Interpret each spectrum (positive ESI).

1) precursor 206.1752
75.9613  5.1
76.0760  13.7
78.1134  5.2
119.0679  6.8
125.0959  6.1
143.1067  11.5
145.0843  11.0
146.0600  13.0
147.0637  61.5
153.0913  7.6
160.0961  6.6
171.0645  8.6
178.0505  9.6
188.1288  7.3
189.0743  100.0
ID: Tentative composition C10H24NO3+. The call may need more than this one scan. Some main peaks are unassigned, so the spectrum may be mixed. Retention 43 s.

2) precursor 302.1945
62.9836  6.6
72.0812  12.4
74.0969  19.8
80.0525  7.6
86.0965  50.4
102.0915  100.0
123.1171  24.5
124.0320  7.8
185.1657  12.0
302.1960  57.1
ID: Tentative composition C15H28NO5+. Confidence 0.74. Retention 45 s.
Structure candidates for C15H27NO5 [M+H]+, most likely first: CC1(C)CC(OC(=O)CCC(=O)O)CC(C)(C)N1CCO: 17%; CCON1C(C)(C)CC(OC(=O)CCC(=O)O)CC1(C)C: 5%; none of these: 78%
Peaks: 302.1960 C15H28NO5+ precursor; 123.1171 C9H15+ loss of C6H13NO5; 102.0915 C5H12NO+; 86.0965 C5H12N+; 74.0969 C4H12N+; 72.0812 C4H10N+

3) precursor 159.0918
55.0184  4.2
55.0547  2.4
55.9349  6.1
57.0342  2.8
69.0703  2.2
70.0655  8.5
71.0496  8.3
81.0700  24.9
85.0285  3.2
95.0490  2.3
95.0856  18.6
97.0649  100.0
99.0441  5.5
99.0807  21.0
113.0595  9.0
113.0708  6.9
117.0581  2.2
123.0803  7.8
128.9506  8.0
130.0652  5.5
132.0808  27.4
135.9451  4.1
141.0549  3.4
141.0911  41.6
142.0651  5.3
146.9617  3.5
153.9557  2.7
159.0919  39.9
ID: Tentative composition C10H11N2+. Some main peaks are unassigned, so the spectrum may be mixed. Retention 47 s.

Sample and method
Organism or sample type: Homo sapiens
Mass spectrometer: Q Exactive
Study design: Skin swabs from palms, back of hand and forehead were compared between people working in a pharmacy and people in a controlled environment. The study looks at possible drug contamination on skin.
Material: skin swab
Data set: Pharm vs Control Skin study
Keywords: Skin, Metabolomics, Drugs
